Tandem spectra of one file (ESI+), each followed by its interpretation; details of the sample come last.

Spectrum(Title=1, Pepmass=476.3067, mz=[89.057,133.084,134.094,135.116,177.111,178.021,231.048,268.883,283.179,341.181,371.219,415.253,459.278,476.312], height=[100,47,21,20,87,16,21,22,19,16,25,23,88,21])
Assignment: Tentative composition C20H46NO11+. Much of the strong signal is not assigned to this ion. tR 128 s.

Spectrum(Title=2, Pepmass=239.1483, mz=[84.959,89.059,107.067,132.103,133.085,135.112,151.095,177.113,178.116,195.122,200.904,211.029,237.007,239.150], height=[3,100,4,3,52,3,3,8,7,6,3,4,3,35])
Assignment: [M+H]+ of C10H22O6, probably pentaethylene glycol, OCCOCCOCCOCCOCCO. Class: Organooxygen compounds. A better scan would help confirm this. (p = 0.86). tR 84 s.
Annotated peaks: 89.059 C4H9O2+ (piece *CCOCCO); 133.085 C6H13O3+ (piece *CCOCCOCCO); 195.122 C8H19O5+ loss of C2H4O; 239.150 precursor
Structure candidates for C10H22O6 [M+H]+, most likely first: pentaethylene glycol, OCCOCCOCCOCCOCCO (86%); not listed (14%)

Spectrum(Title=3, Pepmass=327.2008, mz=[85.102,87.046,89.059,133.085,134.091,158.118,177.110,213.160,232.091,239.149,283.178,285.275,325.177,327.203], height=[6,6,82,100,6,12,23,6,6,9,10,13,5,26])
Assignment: [M+H]+ of C14H30O8; best candidate, uncertain: heptaethylene glycol, OCCOCCOCCOCCOCCOCCOCCO. A better scan would help confirm this. (p = 0.52). tR 134 s.
Annotated peaks: 89.059 C4H9O2+; 133.085 C6H13O3+; 327.203 precursor
Structure candidates for C14H30O8 [M+H]+, most likely first: heptaethylene glycol, OCCOCCOCCOCCOCCOCCOCCO (52%); not listed (48%)

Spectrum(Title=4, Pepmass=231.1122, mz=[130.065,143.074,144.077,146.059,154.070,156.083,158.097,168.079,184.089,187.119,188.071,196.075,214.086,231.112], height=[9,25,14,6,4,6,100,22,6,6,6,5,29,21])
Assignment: [M+H]+ of C13H14N2O2; best candidate, uncertain: Tetrahydroharman-3-carboxylic acid, CC1NC(C(=O)O)Cc2c1[nH]c1ccccc21. Class: Harmala alkaloids. A better scan would help confirm this. (p = 0.70). tR 134 s.
Annotated peaks: 130.065 C9H8N+; 146.059 C9H8NO+ loss of C4H7NO; 158.097 C11H12N+ loss of C2H3NO2; 168.079 C12H10N+ loss of CH5NO2; 188.071 C11H10NO2+ loss of C2H5N; 196.075 C13H10NO+ loss of H2O + NH3; 214.086 C13H12NO2+ loss of NH3; 231.112 precursor
Structure candidates for C13H14N2O2 [M+H]+, most likely first: Tetrahydroharman-3-carboxylic acid, CC1NC(C(=O)O)Cc2c1[nH]c1ccccc21 (70%); not listed (30%)

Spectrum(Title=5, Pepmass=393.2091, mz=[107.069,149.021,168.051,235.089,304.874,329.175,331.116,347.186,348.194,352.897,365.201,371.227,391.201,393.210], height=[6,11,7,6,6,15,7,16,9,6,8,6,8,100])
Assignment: The ion is C16H34NaO9+. This ion alone may not settle the call. tR 97 s.

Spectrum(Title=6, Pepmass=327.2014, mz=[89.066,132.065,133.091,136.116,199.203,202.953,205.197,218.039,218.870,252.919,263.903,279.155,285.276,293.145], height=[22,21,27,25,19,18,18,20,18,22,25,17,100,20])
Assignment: Tentative composition C14H31O8+. A better scan would help confirm this. Much of the strong signal is not assigned to this ion. tR 106 s.

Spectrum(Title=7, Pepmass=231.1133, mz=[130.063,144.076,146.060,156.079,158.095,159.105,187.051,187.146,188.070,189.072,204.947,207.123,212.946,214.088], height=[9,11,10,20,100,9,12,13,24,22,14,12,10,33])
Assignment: Low-mass fragments fit 156.079 C11H10N+. tR 105 s.

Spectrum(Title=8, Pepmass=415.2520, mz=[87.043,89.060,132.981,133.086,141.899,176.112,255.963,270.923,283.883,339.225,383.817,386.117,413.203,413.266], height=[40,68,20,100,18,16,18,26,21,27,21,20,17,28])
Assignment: [M+H]+ of C18H38O10; best candidate, uncertain: Nonaethylene glycol, OCCOCCOCCOCCOCCOCCOCCOCCOCCO. Much of the strong signal is not assigned to this ion. tR 100 s.

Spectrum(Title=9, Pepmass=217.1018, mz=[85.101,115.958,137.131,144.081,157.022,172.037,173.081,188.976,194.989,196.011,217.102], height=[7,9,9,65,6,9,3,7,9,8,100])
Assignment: Low-mass fragments fit 85.101 C6H13+. tR 116 s.

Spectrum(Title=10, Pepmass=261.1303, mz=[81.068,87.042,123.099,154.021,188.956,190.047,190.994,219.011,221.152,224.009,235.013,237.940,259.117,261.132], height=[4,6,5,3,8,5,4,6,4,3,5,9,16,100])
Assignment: The ion is C10H22NaO6+. This ion alone may not settle the call. tR 124 s.

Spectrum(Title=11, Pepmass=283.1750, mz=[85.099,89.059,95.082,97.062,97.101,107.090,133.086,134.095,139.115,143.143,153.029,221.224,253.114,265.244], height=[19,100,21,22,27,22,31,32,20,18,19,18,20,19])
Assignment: [M+H]+ of C12H26O7; best candidate, uncertain: Hexaethylene glycol, OCCOCCOCCOCCOCCOCCO. Much of the strong signal is not assigned to this ion. tR 114 s.

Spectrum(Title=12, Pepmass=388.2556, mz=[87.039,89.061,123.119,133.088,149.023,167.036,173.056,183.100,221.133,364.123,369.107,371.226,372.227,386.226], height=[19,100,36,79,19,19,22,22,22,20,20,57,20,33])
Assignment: Tentative composition C16H38NO9+. A better scan would help confirm this. Much of the strong signal is not assigned to this ion. tR 125 s.

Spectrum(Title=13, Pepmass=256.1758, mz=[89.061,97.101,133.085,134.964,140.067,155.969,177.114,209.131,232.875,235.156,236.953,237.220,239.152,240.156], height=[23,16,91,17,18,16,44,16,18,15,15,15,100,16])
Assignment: Tentative composition C10H26NO6+. A better scan would help confirm this. tR 92 s.

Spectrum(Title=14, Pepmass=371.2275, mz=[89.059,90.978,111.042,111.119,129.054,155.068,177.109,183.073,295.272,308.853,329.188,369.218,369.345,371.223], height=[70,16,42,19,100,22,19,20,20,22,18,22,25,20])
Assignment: Tentative composition C16H35O9+. A better scan would help confirm this. Much of the strong signal is not assigned to this ion. tR 118 s.

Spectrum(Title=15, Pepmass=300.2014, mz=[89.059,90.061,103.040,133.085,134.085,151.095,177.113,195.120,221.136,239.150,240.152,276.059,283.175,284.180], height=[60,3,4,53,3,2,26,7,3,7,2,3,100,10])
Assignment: [M+NH4]+ of C12H26O7; best candidate, uncertain: Hexaethylene glycol, OCCOCCOCCOCCOCCOCCO. Class: Organooxygen compounds. (p = 0.67). tR 135 s.
Annotated peaks: 89.059 C4H9O2+; 133.085 C6H13O3+; 283.175 C12H27O7+ loss of NH3
Structure candidates for C12H26O7 [M+NH4]+, most likely first: Hexaethylene glycol, OCCOCCOCCOCCOCCOCCO (67%); not listed (33%)

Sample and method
Organism: Homo sapiens
Acquired on: maXis
Method: maXis QTOF LC-MS
Dataset: American Gut Project - Subset of High vs Low Plant Eaters - MZmine Processing for FBMN
Keywords: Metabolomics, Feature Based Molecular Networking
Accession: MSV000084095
